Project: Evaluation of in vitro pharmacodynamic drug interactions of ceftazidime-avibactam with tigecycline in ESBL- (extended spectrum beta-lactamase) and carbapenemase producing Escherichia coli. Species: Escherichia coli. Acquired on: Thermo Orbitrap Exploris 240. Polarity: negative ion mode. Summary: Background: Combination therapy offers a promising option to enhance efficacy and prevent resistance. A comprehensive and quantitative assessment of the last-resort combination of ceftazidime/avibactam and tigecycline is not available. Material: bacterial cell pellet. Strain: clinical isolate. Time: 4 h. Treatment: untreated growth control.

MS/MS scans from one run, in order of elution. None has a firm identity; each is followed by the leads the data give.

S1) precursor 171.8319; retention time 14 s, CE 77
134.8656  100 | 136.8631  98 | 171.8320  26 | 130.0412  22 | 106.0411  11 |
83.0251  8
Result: Reads as inorganic or metal-containing ion. A better scan would help confirm this. Estimated probability 0.78.

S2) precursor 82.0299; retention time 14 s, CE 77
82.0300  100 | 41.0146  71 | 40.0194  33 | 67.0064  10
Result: Ion formula probably C4H4NO-.

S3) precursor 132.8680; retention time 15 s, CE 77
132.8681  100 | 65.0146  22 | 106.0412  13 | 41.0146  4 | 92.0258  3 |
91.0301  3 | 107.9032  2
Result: Unknown.

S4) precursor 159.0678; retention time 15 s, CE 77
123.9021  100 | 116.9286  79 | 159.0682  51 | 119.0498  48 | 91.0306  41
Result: Ion formula C8H7N4-; adduct and structure open. A better scan would help confirm this. Much of the strong signal is not assigned to this ion. The spectrum may be mixed.

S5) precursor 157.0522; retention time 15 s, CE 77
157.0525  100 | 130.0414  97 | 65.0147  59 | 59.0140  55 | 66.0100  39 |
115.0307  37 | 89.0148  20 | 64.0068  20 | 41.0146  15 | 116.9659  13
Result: Likely formula C8H6N4 ([M-H]-, ion C8H5N4-). Estimated probability 0.90. The spectrum may be mixed.
Candidates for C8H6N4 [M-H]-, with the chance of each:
[3-(cyanoamino)phenyl]cyanamide, N#CNc1cccc(NC#N)c1 (5%)
[2-(cyanoamino)phenyl]cyanamide, N#CNc1ccccc1NC#N (5%)
quinoxaline-2,3-diimine, N=C1N=c2ccccc2=NC1=N (5%)
[4-(cyanoamino)phenyl]cyanamide, N#CNc1ccc(NC#N)cc1 (4%)
other (81%)
Assigned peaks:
64.0068 = C3N2-•
65.0147 = C3HN2-
130.0414 = C7H4N3-
157.0525 = C8H5N4- precursor

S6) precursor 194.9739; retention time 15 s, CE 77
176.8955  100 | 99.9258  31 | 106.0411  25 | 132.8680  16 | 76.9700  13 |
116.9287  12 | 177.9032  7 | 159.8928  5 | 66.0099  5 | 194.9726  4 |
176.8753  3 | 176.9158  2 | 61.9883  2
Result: Reads as inorganic or metal-containing ion. Estimated probability 0.80. The spectrum may be mixed.

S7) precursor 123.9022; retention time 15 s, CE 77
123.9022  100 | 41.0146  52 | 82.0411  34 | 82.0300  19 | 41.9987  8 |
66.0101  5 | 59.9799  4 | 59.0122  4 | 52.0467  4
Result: No annotation.

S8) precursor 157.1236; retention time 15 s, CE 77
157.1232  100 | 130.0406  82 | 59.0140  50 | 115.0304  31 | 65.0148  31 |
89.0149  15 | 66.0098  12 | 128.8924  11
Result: Likely formula C9H18O2 ([M-H]-, ion C9H17O2-). The spectrum may be mixed.

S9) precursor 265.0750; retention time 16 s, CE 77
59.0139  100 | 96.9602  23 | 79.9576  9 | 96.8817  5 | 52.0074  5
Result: Ion formula C10H17O6S-; adduct and structure open. A better scan would help confirm this. Estimated probability 0.92.
Assigned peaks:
59.0139 = C2H3O2-
96.9602 = HO4S-

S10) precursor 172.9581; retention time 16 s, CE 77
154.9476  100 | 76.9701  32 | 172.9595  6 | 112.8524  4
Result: Ion formula C2H5O5S2-; adduct and structure open. A better scan would help confirm this. Estimated probability 0.91.
Assigned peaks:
76.9701 = CHO2S-
154.9476 = C2H3O4S2-
172.9595 = C2H5O5S2- precursor

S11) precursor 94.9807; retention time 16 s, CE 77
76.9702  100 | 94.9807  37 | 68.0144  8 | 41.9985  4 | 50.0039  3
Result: Likely formula CH4O3S ([M-H]-, ion CH3O3S-). A better scan would help confirm this. Estimated probability 0.77.
Candidates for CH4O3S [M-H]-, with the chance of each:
Methanesulfonic acid, CS(=O)(=O)O (29%)
C=S(=O)(O)O (4%)
other (67%)
Assigned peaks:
76.9702 = CHO2S-
94.9807 = CH3O3S- precursor

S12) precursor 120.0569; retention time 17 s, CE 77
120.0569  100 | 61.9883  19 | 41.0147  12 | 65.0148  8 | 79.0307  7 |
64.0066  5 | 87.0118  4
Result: Ion formula C6H6N3-; adduct and structure open. Estimated probability 0.97.
Assigned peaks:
64.0066 = C3N2-•
65.0148 = C3HN2-
79.0307 = C4H3N2-
120.0569 = C6H6N3- precursor

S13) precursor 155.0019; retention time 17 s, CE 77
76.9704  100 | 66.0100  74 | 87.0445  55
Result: Ion formula probably C3H7O5S-. A better scan would help confirm this.

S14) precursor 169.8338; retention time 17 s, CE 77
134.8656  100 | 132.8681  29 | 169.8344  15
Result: Reads as inorganic or metal-containing ion. Estimated probability 0.65.

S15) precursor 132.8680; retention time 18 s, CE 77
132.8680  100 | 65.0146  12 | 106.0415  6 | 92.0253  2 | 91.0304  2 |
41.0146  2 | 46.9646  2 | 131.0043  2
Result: No annotation.
